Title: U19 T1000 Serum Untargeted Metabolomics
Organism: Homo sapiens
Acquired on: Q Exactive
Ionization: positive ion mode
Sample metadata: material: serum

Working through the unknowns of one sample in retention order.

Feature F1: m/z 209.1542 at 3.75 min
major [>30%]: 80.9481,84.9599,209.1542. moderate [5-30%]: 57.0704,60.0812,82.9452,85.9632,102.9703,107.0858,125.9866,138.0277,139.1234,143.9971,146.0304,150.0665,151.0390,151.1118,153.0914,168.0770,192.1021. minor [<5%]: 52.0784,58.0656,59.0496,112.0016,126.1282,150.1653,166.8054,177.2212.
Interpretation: Tentative composition C13H21O2+. A better scan would help confirm this. Much of the strong signal is not assigned to this ion.

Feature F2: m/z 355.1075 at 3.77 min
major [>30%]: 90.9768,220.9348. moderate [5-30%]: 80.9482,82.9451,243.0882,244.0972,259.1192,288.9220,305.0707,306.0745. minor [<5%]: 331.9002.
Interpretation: Ion formula C14H19N4O5S+; adduct and structure open. A better scan would help confirm this. Much of the strong signal is not assigned to this ion.

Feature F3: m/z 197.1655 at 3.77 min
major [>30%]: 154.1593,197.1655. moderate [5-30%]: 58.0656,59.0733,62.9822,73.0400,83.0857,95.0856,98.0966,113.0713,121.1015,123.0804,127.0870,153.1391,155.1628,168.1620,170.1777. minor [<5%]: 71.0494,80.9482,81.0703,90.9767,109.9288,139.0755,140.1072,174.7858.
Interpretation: Tentative composition C11H21N2O+. Estimated probability 0.70.
Fragment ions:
  m/z 197.1655 C11H21N2O+ (precursor)
  m/z 154.1593 C10H20N+ (HNCO lost)
  m/z 153.1391 C9H17N2+ (C2H4O lost)
  m/z 140.1072 C8H14NO+ (C3H7N lost)
  m/z 127.0870 C6H11N2O+ (C5H10 lost)
  m/z 123.0804 C8H11O+ (C3H10N2 lost)
  m/z 121.1015 C9H13+ (C2H8N2O lost)
  m/z 113.0713 C5H9N2O+ (C6H12 lost)
  m/z 98.0966 C6H12N+ (C5H9NO lost)
  m/z 95.0856 C7H11+
  m/z 83.0857 C6H11+
  m/z 81.0703 C6H9+
  m/z 73.0400 C2H5N2O+
  m/z 71.0494 C4H7O+
  m/z 58.0656 C3H8N+
Chance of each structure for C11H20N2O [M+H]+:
  15% CC(C)=CCCC(C)=CCNC(N)=O (in silico)
  85% something else

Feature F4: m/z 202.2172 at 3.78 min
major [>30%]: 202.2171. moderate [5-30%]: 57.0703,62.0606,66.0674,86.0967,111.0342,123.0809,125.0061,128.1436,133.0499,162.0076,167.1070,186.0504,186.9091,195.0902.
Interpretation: Tentative composition C12H28NO+.

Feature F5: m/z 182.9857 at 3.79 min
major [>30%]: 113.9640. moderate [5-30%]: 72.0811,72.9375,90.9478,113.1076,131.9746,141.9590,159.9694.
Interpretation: Likely iron adduct ion: FeC5H7N2O2+. Estimated probability 0.82.

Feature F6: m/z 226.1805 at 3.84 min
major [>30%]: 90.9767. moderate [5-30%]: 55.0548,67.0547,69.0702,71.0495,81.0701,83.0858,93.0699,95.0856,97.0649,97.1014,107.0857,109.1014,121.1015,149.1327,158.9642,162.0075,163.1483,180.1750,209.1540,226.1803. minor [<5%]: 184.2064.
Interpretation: Tentative composition C13H24NO2+. Much of the strong signal is not assigned to this ion.

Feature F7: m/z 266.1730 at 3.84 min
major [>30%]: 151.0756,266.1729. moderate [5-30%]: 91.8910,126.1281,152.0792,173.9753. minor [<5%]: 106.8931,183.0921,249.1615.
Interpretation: Ion formula C13H25NNaO3+; adduct and structure open. This ion alone may not settle the call.

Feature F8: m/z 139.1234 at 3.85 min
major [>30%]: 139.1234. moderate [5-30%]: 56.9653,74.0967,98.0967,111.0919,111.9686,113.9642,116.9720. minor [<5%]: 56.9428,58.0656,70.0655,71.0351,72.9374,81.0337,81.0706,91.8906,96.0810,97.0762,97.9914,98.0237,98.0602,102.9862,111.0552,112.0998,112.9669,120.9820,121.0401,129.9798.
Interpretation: Tentative composition C8H15N2+. The call may need more than this one scan.

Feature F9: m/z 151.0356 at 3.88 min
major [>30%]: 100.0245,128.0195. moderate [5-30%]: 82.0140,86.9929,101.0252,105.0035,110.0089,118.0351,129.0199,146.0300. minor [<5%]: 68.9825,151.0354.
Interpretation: Likely magnesium adduct ion: MgC5H7N2O2+. Estimated probability 0.79.

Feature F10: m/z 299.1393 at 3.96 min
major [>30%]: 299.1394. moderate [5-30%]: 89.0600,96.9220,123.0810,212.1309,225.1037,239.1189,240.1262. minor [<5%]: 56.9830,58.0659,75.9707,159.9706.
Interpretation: Tentative composition C17H19N2O3+. Estimated probability 0.76.
Fragment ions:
  m/z 299.1394 C17H19N2O3+ (precursor)
  m/z 240.1262 C15H16N2O+•
  m/z 239.1189 C15H15N2O+ (C2H4O2 lost)
  m/z 225.1037 C14H13N2O+ (C3H6O2 lost)
  m/z 212.1309 C14H16N2+•
  m/z 123.0810 C8H11O+
  m/z 58.0659 C3H8N+
Chance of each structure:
  12% CC(=O)ON=C1COc2ccc3cc([N+](C)(C)C)ccc3c21 as [M]+
  4% Cc1cnc(-c2ccc(CCC(=O)O)c3c2COC3)nc1C as [M+H]+
  84% something else

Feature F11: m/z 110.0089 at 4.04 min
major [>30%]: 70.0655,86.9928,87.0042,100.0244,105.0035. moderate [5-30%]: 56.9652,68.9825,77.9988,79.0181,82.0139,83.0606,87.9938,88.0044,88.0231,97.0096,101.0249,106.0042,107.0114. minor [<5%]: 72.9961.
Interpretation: Likely magnesium adduct ion: MgC3H4NO2+. Estimated probability 0.78.

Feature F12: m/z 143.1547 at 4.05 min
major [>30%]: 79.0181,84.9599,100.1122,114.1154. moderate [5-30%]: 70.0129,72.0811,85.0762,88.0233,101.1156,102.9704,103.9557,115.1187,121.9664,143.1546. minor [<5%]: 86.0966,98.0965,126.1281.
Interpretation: Likely formula C8H18N2 ([M+H]+, ion C8H19N2+).

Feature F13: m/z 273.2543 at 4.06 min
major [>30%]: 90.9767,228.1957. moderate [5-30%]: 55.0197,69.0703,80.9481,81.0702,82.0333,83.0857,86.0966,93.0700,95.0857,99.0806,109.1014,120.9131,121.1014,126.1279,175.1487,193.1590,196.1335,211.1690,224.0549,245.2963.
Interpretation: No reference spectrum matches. Formula: undetermined. Precursor loses C2H7N to 228.1957. By mass alone: 126.1279 C8H16N+, 109.1014 C8H13+, 99.0806 C6H11O+, 95.0857 C7H11+, 86.0966 C5H12N+, 83.0857 C6H11+, 81.0702 C6H9+, 69.0703 C5H9+.

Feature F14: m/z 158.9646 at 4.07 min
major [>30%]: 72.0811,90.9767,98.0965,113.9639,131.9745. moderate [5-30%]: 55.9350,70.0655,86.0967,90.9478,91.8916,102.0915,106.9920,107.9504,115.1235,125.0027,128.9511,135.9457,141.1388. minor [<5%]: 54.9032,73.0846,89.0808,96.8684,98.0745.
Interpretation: Reads as inorganic or metal-containing ion. A better scan would help confirm this. Estimated probability 0.78.

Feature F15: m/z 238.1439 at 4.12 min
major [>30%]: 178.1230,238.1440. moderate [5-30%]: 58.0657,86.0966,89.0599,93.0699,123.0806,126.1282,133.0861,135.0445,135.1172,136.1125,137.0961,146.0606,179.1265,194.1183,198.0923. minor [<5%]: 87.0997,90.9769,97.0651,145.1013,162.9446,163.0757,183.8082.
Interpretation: Ion formula C13H20NO3+; adduct and structure open. A better scan would help confirm this. Estimated probability 0.95.
Fragment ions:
  m/z 238.1440 C13H20NO3+ (precursor)
  m/z 194.1183 C11H16NO2+ (C2H4O lost)
  m/z 178.1230 C11H16NO+ (C2H4O2 lost)
  m/z 163.0757 C10H11O2+ (C3H9NO lost)
  m/z 145.1013 C11H13+ (C2H7NO3 lost)
  m/z 137.0961 C9H13O+
  m/z 136.1125 C9H14N+
  m/z 135.1172 C10H15+
  m/z 135.0445 C8H7O2+
  m/z 126.1282 C8H16N+
  m/z 123.0806 C8H11O+
  m/z 97.0651 C6H9O+
  m/z 93.0699 C7H9+
  m/z 86.0966 C5H12N+
  m/z 58.0657 C3H8N+

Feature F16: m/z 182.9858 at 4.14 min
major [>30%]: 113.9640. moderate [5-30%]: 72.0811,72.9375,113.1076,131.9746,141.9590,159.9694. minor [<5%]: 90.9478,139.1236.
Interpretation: Reads as inorganic or metal-containing ion. Estimated probability 0.80.

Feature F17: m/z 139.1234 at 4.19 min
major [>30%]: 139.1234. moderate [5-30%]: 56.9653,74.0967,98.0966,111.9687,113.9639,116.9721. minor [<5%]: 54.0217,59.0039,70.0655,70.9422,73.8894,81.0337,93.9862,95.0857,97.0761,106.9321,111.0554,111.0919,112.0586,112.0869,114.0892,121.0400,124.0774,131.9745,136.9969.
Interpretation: Tentative composition C8H15N2+. A better scan would help confirm this. Estimated probability 0.72.
Fragment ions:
  m/z 139.1234 C8H15N2+ (precursor)
  m/z 111.0919 C6H11N2+ (C2H4 lost)
  m/z 98.0966 C6H12N+ (C2H3N lost)
  m/z 97.0761 C5H9N2+ (C3H6 lost)
  m/z 95.0857 C7H11+ (CH4N2 lost)
  m/z 74.0967 C4H12N+ (C4H3N lost)
  m/z 70.0655 C4H8N+ (C4H7N lost)

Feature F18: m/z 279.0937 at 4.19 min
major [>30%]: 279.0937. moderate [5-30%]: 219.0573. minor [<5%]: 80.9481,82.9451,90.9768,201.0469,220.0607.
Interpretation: Tentative composition C18H16OP+.

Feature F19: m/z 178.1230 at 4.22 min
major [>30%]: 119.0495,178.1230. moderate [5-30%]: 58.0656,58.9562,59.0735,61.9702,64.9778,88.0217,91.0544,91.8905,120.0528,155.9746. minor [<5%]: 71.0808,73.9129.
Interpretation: Ion formula C11H16NO+; adduct and structure open. A better scan would help confirm this. Estimated probability 0.98.
Fragment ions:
  m/z 178.1230 C11H16NO+ (precursor)
  m/z 119.0495 C8H7O+ (C3H9N lost)
  m/z 91.0544 C7H7+ (C4H9NO lost)
  m/z 58.0656 C3H8N+
Chance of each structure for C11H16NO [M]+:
  26% (2-formylphenyl)methyl-trimethylazanium, C[N+](C)(C)Cc1ccccc1C=O
  16% trimethyl(phenacyl)azanium, C[N+](C)(C)CC(=O)c1ccccc1
  8% (3-formylphenyl)methyl-trimethylazanium, C[N+](C)(C)Cc1cccc(C=O)c1
  5% (4-formylphenyl)methyl-trimethylazanium, C[N+](C)(C)Cc1ccc(C=O)cc1
  45% something else
